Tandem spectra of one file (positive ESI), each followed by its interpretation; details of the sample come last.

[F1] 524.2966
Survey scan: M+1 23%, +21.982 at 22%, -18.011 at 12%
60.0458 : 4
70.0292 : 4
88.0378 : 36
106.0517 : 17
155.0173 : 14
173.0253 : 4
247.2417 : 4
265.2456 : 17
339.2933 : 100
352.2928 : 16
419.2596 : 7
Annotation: Ion formula C24H47NO9P+; adduct and structure open. tR 3.9 min.

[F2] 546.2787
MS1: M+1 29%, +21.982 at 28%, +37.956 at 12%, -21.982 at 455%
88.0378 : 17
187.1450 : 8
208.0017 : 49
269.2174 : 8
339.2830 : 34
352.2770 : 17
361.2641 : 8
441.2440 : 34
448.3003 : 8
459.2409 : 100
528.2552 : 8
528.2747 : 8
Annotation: Ion formula C24H46NNaO9P+; adduct and structure open. tR 3.9 min.

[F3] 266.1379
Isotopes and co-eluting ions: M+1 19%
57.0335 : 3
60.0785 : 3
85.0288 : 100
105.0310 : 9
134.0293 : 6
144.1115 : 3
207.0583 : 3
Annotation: Low-mass fragments fit 85.0288 C4H5O2+. Formula candidates: C14H20NO4+ 0.57. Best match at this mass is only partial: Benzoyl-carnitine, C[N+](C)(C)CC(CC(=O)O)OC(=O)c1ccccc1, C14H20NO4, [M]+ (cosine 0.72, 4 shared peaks). tR 3.9 min.

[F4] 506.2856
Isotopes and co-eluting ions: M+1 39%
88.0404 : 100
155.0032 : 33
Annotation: Tentatively the lipid LPS 18:1 (C24H46NO9P, [M+H-H2O]+). A better scan would help confirm this. Confidence 0.70. tR 3.9 min.
Assigned peaks: 88.0404 C3H6NO2+

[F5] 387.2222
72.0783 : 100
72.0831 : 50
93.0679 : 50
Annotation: Ion formula C17H31N4O6+; adduct and structure open. A better scan would help confirm this. Much of the strong signal is not assigned to this ion. The spectrum may be mixed. tR 3.9 min.

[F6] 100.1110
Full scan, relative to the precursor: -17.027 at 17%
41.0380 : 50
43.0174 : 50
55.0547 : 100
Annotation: Tentative composition C6H14N+. Confidence 0.77. tR 4.0 min.
Assigned peaks: 41.0380 C3H5+ loss of C3H9N; 55.0547 C4H7+ loss of C2H7N

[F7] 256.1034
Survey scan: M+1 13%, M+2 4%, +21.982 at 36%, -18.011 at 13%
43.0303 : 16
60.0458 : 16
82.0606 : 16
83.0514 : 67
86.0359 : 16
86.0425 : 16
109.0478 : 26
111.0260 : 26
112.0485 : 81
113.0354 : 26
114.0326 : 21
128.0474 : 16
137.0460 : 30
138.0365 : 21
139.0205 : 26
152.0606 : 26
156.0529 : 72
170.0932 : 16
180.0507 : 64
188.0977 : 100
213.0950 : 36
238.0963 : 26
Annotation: Low-mass fragments fit 109.0478 C3H9O4+. No formula scored well. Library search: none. tR 4.0 min.

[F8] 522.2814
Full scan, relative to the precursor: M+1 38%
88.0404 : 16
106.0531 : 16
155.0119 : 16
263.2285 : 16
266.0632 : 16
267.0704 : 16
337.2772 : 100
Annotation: Tentative composition C24H45NO9P+. This spectrum alone may not be enough to confirm it. tR 4.0 min.

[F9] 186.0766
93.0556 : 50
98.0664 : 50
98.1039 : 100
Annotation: Tentative composition C8H12NO4+. A better scan would help confirm this. Much of the strong signal is not assigned to this ion. tR 4.0 min.

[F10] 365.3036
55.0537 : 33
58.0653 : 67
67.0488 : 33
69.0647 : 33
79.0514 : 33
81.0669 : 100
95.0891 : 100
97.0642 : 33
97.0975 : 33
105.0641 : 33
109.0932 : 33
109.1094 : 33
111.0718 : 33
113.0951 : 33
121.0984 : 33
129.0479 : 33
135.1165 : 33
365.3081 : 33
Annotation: Tentative composition C23H41O3+. A better scan would help confirm this. Much of the strong signal is not assigned to this ion. tR 4.0 min.

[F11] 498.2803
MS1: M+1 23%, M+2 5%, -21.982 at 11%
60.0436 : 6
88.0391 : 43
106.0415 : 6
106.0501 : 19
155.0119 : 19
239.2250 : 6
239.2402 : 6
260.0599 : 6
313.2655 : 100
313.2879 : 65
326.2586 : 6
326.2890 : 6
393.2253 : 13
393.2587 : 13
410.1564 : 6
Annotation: Tentatively the lipid LPS 16:0 (C22H44NO9P, [M+H]+). Confidence 0.50. tR 4.0 min.
Assigned peaks: 60.0436 C2H6NO+; 88.0391 C3H6NO2+; 106.0501 C3H8NO3+; 393.2253 C22H33O6+

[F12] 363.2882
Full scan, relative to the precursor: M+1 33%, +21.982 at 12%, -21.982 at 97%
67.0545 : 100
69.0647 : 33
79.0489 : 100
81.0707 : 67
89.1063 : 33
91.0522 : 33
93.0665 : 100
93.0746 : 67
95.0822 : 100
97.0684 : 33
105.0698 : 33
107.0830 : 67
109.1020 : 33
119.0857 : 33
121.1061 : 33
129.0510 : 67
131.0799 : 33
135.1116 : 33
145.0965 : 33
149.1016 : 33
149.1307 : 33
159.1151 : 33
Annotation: Ion formula C23H39O3+; adduct and structure open. Much of the strong signal is not assigned to this ion. tR 4.0 min.

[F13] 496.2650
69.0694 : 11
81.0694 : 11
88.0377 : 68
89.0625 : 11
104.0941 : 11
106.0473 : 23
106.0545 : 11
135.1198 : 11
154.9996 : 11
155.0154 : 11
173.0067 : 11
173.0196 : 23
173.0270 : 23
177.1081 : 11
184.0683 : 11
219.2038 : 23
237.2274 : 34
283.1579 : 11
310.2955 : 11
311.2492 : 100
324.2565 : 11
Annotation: Tentatively the lipid LPS 16:1 (C22H42NO9P, [M+H]+). A better scan would help confirm this. Confidence 0.66. tR 4.0 min.
Assigned peaks: 69.0694 C5H9+; 81.0694 C6H9+; 88.0377 C3H6NO2+; 173.0067 C6H5O6+; 173.0196 C3H10O6P+

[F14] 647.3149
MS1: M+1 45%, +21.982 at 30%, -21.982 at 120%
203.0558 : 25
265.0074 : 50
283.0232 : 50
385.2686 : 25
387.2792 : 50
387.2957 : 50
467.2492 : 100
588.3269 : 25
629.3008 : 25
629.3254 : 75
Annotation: Precursor loses H2O to 629.3008, C6H12O6 to 467.2492. No formula scored well. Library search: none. tR 4.0 min.

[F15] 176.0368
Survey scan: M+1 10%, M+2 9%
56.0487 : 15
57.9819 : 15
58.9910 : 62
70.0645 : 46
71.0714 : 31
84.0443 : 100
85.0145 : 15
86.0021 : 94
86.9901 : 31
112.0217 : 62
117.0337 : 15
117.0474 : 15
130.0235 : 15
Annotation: Ion formula C6H10NO3S+; adduct and structure open. Class: Carboxylic acids and derivatives. A better scan would help confirm this. Confidence 0.98. tR 4.0 min.
Assigned peaks: 56.0487 C3H6N+; 70.0645 C4H8N+; 84.0443 C4H6NO+ loss of C2H4O2S; 86.9901 C3H3OS+ loss of C3H7NO2; 112.0217 C5H6NS+ loss of CH2O2 + H2O
Possible structures for C6H9NO3S [M+H]+ (probability): 2-acetyl-1,3-thiazolidine-4-carboxylic acid, CC(=O)C1NC(C(=O)O)CS1, p=0.23; O=CCC1NC(C(=O)O)CS1 (in silico), p=0.04; none of these, p=0.73

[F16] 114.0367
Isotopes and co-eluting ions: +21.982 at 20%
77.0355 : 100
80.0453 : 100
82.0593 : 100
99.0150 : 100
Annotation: Tentative composition C5H8NS+. Much of the strong signal is not assigned to this ion. tR 4.0 min.

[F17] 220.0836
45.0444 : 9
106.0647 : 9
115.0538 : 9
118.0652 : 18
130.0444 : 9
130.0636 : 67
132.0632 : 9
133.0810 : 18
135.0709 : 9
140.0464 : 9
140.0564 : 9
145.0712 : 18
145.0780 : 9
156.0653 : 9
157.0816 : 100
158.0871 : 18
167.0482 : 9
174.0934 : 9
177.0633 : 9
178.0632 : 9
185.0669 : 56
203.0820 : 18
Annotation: Tentative composition C9H10N5O2+. This ion alone may not settle the call. Much of the strong signal is not assigned to this ion. The spectrum may be mixed. tR 4.0 min.

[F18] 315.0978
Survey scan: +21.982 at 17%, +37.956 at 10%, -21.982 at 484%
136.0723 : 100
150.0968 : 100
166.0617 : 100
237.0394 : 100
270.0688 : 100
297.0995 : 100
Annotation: Ion formula C11H20N2NaO5S+; adduct and structure open. This ion alone may not settle the call. tR 4.0 min.

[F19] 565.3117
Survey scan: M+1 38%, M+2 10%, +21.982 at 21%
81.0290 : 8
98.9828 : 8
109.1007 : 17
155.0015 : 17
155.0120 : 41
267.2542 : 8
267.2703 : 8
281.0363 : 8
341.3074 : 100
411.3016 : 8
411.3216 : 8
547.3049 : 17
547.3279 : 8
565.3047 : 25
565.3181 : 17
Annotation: Tentative composition C27H50O10P+. Class: Glycerophospholipids. Confidence 0.89. tR 4.0 min.
Assigned peaks: 98.9828 H4O4P+; 109.1007 C8H13+; 341.3074 C21H41O3+; 411.3016 C24H44O3P+; 547.3049 C27H48O9P+ loss of H2O; 565.3181 C27H50O10P+ precursor

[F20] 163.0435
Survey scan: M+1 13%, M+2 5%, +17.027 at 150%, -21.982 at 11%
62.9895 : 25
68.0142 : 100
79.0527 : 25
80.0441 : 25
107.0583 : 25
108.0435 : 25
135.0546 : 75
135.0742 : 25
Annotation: Ion formula C6H11O3S+; adduct and structure open. May be an in-source fragment. Much of the strong signal is not assigned to this ion. tR 4.0 min.

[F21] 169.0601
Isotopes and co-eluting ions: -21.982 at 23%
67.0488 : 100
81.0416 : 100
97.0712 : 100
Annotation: Ion formula C7H9N2O3+; adduct and structure open. A better scan would help confirm this. tR 4.0 min.

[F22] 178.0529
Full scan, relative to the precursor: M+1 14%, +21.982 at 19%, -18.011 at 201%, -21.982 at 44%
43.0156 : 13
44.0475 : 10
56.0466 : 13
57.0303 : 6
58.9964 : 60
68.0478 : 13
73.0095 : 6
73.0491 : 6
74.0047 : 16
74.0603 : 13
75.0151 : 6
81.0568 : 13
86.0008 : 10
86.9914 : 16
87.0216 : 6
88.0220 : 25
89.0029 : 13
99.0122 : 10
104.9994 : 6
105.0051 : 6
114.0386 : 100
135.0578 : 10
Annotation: C6H12NO3S+; most likely C6H11NO3S as [M+H]+. No structure assigned. Class: Carboxylic acids and derivatives. Confidence 0.95. tR 4.0 min.
Assigned peaks: 58.9964 C2H3S+; 68.0478 C4H6N+; 73.0095 C3H5S+; 74.0047 C2H4NS+; 74.0603 C3H8NO+; 88.0220 C3H6NS+ loss of C3H6O3; 104.9994 C3H5O2S+ loss of C3H7NO
Possible structures for C6H11NO3S [M+H]+ (probability): 2-(2-hydroxyethyl)-1,3-thiazolidine-4-carboxylic acid, O=C(O)C1CSC(CCO)N1, p=0.13; CC(O)C1NC(C(=O)O)CS1 (in silico), p=0.07; 5-methyl-1-oxido-1,4-thiazinan-1-ium-3-carboxylic acid, CC1C[S+]([O-])CC(C(=O)O)N1, p=0.03; none of these, p=0.77

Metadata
Organism: Homo sapiens
Mass spectrometer: ABI Sciex 6600 TripleTOF
Study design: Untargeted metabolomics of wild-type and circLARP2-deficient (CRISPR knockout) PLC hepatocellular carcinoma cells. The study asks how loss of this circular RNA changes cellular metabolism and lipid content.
Sample: material: Cultured cells; strain: PLC/PRF/5 (PLC) hepatocellular carcinoma cell line; genotype: wild type; chromatography: HILIC; ACQUITY UPLC BEH Amide (100 x 2.1mm,1.7um)
Dataset: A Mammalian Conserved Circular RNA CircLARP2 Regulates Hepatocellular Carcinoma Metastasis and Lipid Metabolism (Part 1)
